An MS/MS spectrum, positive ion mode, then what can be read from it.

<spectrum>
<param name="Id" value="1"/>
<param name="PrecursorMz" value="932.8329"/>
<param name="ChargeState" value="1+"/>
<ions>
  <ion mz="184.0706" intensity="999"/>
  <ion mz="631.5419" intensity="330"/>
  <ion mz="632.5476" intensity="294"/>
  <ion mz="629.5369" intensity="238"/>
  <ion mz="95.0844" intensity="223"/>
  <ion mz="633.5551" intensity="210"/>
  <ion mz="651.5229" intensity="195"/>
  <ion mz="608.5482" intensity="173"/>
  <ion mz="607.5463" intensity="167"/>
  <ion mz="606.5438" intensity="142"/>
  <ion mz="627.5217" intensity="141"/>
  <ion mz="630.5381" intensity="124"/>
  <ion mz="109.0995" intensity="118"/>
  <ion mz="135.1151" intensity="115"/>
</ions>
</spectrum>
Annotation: Unassigned. Eluted at 71.5 min.

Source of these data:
Organism or sample type: Homo sapiens
Mass spectrometer: LTQ Orbitrap Velos
Sample: method: lipidomics LC-MS/MS, positive mode, C18 column, LTQ Orbitrap Velos; time: 48 h; strain: Calu-3; treatment: pandemic H1N1 influenza virus (Cal04); material: cultured lung cells, lipid extract; extract: MPLEx chloroform/methanol, organic phase (lipids)
Data set: Human Calu-3 cell lipidome response to H1N1
Repository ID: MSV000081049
